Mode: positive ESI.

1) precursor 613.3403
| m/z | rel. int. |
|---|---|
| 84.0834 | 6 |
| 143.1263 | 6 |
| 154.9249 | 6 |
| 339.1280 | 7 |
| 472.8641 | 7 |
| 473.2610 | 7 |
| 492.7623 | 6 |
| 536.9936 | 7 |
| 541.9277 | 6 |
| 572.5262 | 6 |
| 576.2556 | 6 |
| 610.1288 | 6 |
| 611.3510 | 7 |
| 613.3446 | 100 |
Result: Best ion formula, uncertain: C26H54NaO14+. Another ion of the same compound would help confirm this. Retention 2.8 min.

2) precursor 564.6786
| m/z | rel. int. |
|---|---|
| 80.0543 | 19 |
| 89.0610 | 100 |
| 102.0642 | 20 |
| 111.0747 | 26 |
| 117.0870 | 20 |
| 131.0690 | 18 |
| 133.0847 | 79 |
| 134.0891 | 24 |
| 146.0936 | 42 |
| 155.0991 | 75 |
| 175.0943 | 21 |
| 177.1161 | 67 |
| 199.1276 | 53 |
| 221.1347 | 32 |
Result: Small ions: 89.0610 C4H9O2+. Often a marker: 89.0610 (polyethylene glycol unit); isomers are possible. Formula: undetermined. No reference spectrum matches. Retention 3.8 min.

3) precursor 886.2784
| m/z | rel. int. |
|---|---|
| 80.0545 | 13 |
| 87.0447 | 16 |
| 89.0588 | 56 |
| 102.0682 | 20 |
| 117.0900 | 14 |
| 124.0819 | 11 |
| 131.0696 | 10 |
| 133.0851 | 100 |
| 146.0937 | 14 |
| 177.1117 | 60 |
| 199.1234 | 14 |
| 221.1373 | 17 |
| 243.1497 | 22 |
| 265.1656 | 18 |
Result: Small ions: 89.0588 C4H9O2+, 87.0447 C4H7O2+. Often a marker: 89.0588 (polyethylene glycol unit); isomers are possible. Formula: undetermined. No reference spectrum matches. Retention 4.3 min.

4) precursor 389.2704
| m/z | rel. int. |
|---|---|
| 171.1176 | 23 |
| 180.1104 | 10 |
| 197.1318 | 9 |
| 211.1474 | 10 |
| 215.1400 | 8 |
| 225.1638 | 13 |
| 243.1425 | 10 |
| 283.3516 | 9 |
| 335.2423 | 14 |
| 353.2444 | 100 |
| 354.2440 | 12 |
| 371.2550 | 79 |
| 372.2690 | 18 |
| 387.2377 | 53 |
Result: Composition C24H37O4+; not identified further. Retention 3.6 min.

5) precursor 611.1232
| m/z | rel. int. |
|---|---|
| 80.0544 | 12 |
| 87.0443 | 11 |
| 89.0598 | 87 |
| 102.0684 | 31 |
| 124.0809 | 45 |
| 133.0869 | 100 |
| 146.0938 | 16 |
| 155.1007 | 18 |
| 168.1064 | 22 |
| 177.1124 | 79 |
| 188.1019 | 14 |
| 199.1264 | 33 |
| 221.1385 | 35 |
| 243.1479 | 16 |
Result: Small ions: 89.0598 C4H9O2+, 87.0443 C4H7O2+. Often a marker: 89.0598 (polyethylene glycol unit); isomers are possible. Formula: undetermined. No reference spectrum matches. Retention 4.1 min.

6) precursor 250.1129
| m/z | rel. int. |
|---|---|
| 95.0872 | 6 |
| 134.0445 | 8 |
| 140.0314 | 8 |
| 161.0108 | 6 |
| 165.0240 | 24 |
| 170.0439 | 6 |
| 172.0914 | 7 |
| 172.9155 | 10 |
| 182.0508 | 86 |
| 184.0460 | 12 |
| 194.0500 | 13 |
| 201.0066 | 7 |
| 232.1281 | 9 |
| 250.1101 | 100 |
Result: Losses from the precursor: C4H8 to 194.0500, C5H8 to 182.0508. Formula: undetermined. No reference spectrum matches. Retention 3.9 min.

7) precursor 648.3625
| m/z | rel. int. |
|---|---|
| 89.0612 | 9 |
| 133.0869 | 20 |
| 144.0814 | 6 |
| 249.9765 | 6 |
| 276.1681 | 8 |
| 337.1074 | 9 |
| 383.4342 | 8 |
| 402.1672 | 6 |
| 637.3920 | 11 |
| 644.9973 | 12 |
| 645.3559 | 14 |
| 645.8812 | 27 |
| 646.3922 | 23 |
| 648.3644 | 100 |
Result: Small ions: 144.0814 C10H10N+, 89.0612 C4H9O2+. Often a marker: 89.0612 (polyethylene glycol unit); isomers are possible. Formula: undetermined. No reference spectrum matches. Retention 3.5 min.

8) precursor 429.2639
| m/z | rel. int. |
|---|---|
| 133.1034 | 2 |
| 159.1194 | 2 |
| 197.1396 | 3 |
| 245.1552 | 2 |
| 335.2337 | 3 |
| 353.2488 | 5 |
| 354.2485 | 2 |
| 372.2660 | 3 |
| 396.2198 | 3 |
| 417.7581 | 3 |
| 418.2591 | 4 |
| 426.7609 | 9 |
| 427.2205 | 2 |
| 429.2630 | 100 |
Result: Best ion formula, uncertain: C24H38NaO5+. This scan alone may not settle the call. Retention 4.2 min.

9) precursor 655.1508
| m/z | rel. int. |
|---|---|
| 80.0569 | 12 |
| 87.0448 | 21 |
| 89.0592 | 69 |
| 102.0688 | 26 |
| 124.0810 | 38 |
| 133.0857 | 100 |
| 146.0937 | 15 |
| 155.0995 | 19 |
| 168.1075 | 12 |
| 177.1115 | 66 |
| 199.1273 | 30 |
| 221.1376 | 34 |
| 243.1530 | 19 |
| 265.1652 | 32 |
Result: Small ions: 89.0592 C4H9O2+, 87.0448 C4H7O2+. Often a marker: 89.0592 (polyethylene glycol unit); isomers are possible. Formula: undetermined. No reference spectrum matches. Retention 4.1 min.

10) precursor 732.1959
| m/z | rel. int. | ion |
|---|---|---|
| 80.0537 | 15 |  |
| 87.0448 | 14 | C4H7O2+ |
| 89.0601 | 81 | C4H9O2+ |
| 102.0686 | 36 |  |
| 124.0804 | 29 |  |
| 133.0862 | 100 | C6H13O3+ |
| 146.0957 | 12 |  |
| 155.0994 | 17 |  |
| 168.1056 | 18 |  |
| 177.1128 | 82 | C8H17O4+ |
| 199.1263 | 28 |  |
| 221.1396 | 33 |  |
| 243.1516 | 33 |  |
| 265.1658 | 24 |  |
Result: Best ion formula, uncertain: C37H34NO15+. This scan alone may not settle the call. Retention 4.2 min.

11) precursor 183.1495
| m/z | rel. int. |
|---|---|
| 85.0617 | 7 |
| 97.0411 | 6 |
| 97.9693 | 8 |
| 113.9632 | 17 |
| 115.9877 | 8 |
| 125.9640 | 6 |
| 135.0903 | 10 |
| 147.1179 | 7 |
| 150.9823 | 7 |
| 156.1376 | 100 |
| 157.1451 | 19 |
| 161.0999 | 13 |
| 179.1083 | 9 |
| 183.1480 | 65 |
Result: Losses from the precursor: HCN to 156.1376. Small ions: 97.0411 C4H5N2O+. Formula: undetermined. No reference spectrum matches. Retention 3.0 min.

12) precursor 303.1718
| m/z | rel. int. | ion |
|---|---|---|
| 81.0725 | 5 |  |
| 82.0605 | 4 |  |
| 124.0765 | 20 | C7H10NO+ |
| 134.0943 | 7 |  |
| 154.1341 | 5 |  |
| 180.1027 | 100 | C10H14NO2+ |
| 189.0395 | 5 |  |
| 205.0326 | 4 |  |
| 209.1545 | 5 | C13H21O2+ (C4H2N2O lost) |
| 215.2015 | 5 |  |
| 244.0125 | 5 |  |
| 250.9366 | 4 |  |
| 263.0263 | 5 |  |
| 301.1611 | 5 |  |
Result: Best ion formula, uncertain: C17H23N2O3+. Retention 3.3 min.

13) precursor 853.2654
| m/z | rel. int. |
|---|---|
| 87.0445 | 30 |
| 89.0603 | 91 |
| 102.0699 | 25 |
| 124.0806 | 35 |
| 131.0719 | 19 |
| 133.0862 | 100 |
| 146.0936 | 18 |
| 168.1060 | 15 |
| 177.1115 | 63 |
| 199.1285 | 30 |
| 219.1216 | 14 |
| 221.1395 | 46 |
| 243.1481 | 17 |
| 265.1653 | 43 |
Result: Small ions: 89.0603 C4H9O2+, 87.0445 C4H7O2+. Often a marker: 89.0603 (polyethylene glycol unit); isomers are possible. Formula: undetermined. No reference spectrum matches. Retention 4.3 min.

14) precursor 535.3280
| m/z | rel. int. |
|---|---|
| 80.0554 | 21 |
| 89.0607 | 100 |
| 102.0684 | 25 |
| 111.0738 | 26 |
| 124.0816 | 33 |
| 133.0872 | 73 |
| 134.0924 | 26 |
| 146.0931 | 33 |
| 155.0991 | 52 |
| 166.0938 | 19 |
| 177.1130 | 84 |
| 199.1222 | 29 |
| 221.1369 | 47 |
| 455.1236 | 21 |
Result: Small ions: 89.0607 C4H9O2+. Often a marker: 89.0607 (polyethylene glycol unit); isomers are possible. Formula: undetermined. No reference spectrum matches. Retention 3.8 min.

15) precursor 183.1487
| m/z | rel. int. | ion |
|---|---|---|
| 84.9618 | 10 |  |
| 98.9747 | 5 |  |
| 105.0724 | 7 |  |
| 113.9626 | 14 |  |
| 131.9758 | 8 |  |
| 139.0309 | 7 |  |
| 141.9631 | 13 |  |
| 143.0909 | 5 |  |
| 156.1394 | 100 | C9H18NO+ (HCN lost) |
| 159.9686 | 31 |  |
| 161.0951 | 6 |  |
| 164.9852 | 5 |  |
| 176.9795 | 6 |  |
| 183.1483 | 30 | precursor |
Result: Ion C10H19N2O+, likely [M+H]+ of C10H18N2O; structure open. Retention 3.0 min.

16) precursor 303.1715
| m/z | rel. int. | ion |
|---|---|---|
| 124.0739 | 16 |  |
| 143.1164 | 10 |  |
| 158.9936 | 5 |  |
| 171.1165 | 8 | C13H15+ |
| 172.1167 | 4 |  |
| 180.1025 | 100 | C10H14NO2+ |
| 181.1067 | 10 |  |
| 185.1070 | 4 | C12H13N2+ |
| 238.1575 | 5 |  |
| 301.1474 | 5 |  |
| 303.1709 | 16 | precursor |
Result: Best ion formula, uncertain: C17H23N2O3+. Retention 2.6 min.

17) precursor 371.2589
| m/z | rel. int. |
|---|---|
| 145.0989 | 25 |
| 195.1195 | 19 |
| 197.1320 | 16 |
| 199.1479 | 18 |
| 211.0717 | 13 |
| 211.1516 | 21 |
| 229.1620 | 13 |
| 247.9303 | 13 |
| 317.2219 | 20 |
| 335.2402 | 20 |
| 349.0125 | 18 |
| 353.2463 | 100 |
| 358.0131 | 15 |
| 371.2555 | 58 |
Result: Losses from the precursor: 2 H2O to 335.2402. Formula candidates: C24H35O3+, score 0.86. Under C24H35O3+: assigned ions: 353.2463 C24H33O2+, 335.2402 C24H31O+, 199.1479 C15H19+, 197.1320 C15H17+. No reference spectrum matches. Retention 3.9 min.

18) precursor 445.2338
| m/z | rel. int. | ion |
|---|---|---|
| 137.0604 | 31 | C8H9O2+ |
| 145.1353 | 5 | C7H17N2O+ |
| 151.0786 | 3 |  |
| 179.0738 | 7 |  |
| 180.1041 | 3 |  |
| 249.1714 | 4 | C12H25O5+ |
| 250.1441 | 34 | C14H20NO3+ |
| 251.1489 | 6 |  |
| 267.1684 | 24 |  |
| 268.1739 | 5 |  |
| 269.1775 | 3 | C15H25O4+ |
| 303.1698 | 9 | C17H23N2O3+ |
| 365.1701 | 3 | C18H25N2O6+ (C6H8 lost) |
| 445.2343 | 100 | precursor |
Result: Ion C24H33N2O6+, likely [M+H]+ of C24H32N2O6; structure open. Retention 3.1 min.
Chance of each structure for C24H32N2O6 [M+H]+: JBIR-94, COc1cc(CCC(=O)NCCCCNC(=O)CCc2ccc(O)c(OC)c2)ccc1O: 0.39 | not listed: 0.61

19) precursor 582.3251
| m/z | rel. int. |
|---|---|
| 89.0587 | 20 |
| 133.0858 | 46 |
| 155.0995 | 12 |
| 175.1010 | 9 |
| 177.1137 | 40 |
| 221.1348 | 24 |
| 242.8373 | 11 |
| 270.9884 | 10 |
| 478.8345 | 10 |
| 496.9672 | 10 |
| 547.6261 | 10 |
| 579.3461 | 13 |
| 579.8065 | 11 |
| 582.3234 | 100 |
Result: Small ions: 89.0587 C4H9O2+. Often a marker: 89.0587 (polyethylene glycol unit); isomers are possible. Formula: undetermined. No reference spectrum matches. Retention 3.5 min.

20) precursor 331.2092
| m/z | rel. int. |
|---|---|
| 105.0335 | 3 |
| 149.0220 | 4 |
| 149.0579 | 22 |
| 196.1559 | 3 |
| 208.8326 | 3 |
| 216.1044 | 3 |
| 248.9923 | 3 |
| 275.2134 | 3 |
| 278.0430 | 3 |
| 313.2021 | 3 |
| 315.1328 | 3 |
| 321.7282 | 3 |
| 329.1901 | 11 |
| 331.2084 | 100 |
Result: Formula: undetermined. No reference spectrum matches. Retention 3.2 min.

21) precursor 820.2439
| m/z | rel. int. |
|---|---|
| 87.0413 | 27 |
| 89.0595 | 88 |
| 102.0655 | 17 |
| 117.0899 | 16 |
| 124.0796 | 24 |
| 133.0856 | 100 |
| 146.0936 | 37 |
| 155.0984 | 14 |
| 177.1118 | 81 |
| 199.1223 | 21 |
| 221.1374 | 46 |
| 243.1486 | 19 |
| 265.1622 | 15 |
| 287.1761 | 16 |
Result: Small ions: 102.0655 C3H8N3O+, 89.0595 C4H9O2+. Often a marker: 89.0595 (polyethylene glycol unit); isomers are possible. Formula: undetermined. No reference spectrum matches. Retention 4.3 min.

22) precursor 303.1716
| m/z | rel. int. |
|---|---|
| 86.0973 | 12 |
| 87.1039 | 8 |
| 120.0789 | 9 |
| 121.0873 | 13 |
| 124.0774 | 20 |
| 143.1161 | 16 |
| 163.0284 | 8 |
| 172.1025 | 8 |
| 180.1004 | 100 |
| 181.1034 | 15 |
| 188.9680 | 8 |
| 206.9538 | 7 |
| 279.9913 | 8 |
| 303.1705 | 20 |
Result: Best ion formula, uncertain: C17H23N2O3+. Retention 2.6 min.

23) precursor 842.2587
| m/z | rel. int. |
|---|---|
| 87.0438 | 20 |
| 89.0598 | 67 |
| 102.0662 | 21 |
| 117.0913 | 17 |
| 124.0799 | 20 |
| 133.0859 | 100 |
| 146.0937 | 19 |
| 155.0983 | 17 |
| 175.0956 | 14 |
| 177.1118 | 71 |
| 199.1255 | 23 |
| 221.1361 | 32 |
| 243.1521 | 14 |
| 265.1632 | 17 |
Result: Small ions: 89.0598 C4H9O2+, 87.0438 C4H7O2+. Often a marker: 89.0598 (polyethylene glycol unit); isomers are possible. Formula: undetermined. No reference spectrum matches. Retention 4.3 min.

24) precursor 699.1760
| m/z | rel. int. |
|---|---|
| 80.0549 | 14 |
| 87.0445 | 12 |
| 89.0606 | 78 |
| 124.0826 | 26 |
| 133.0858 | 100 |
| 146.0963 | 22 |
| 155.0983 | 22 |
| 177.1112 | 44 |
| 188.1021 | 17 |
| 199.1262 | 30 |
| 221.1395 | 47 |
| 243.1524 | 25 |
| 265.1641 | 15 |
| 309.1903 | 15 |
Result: Small ions: 89.0606 C4H9O2+, 87.0445 C4H7O2+. Often a marker: 89.0606 (polyethylene glycol unit); isomers are possible. Formula: undetermined. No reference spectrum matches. Retention 4.2 min.

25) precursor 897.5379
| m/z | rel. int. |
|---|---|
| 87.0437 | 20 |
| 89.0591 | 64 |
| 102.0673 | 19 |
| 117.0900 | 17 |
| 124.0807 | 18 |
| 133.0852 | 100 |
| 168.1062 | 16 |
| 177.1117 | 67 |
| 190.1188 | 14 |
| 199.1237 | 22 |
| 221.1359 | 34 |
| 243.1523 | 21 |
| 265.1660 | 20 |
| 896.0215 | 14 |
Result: Small ions: 89.0591 C4H9O2+, 87.0437 C4H7O2+. Often a marker: 89.0591 (polyethylene glycol unit); isomers are possible. Formula: undetermined. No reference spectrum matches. Retention 4.3 min.

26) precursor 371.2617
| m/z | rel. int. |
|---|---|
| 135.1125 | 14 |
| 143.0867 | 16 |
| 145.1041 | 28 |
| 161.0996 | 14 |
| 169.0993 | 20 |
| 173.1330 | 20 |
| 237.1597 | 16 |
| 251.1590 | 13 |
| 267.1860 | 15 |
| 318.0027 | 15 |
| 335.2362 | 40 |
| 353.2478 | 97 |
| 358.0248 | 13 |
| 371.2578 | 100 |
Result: Composition C24H35O3+; not identified further. This scan alone may not settle the call. Retention 3.6 min.

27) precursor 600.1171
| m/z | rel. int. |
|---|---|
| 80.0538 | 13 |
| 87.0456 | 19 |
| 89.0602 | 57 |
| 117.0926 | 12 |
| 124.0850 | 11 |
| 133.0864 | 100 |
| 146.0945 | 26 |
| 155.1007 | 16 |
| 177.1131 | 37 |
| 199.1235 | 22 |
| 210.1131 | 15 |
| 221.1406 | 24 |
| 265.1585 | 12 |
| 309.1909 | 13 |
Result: Small ions: 117.0926 C6H13O2+, 89.0602 C4H9O2+, 87.0456 C4H7O2+. Often a marker: 89.0602 (polyethylene glycol unit); isomers are possible. Formula: undetermined. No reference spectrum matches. Retention 4.1 min.

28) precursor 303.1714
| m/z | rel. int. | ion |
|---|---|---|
| 100.1129 | 4 | C6H14N+ |
| 110.0981 | 5 | C7H12N+ |
| 113.0621 | 4 |  |
| 124.0743 | 11 |  |
| 125.0807 | 5 |  |
| 136.1150 | 5 |  |
| 138.0944 | 6 |  |
| 180.1029 | 100 | C10H14NO2+ |
| 181.1040 | 15 |  |
| 261.1072 | 4 |  |
| 271.1801 | 4 |  |
| 299.0382 | 5 |  |
| 301.1483 | 7 |  |
| 303.1708 | 24 | precursor |
Result: Best ion formula, uncertain: C17H23N2O3+. Retention 3.2 min.

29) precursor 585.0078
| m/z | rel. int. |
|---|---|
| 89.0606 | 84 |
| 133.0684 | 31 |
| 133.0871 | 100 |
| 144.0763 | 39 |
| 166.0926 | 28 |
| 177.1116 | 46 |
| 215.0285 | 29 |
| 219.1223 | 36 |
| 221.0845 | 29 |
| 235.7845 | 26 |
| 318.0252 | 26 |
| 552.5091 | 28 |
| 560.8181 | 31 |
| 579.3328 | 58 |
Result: Small ions: 144.0763 C5H10N3O2+, 133.0871 C6H13O3+, 89.0606 C4H9O2+. Often a marker: 133.0871 (polyethylene glycol unit), 89.0606 (polyethylene glycol unit); isomers are possible. Formula: undetermined. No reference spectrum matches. Retention 3.8 min.

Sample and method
Source: Homo sapiens
Instrument: impact
Sample metadata: time: day 6; extract: ethanol-water (9:1); method: C18 reverse phase, ESI positive, Maxis Impact HD; clinical group: healthy; material: feces
Title: Malawi Legume Study
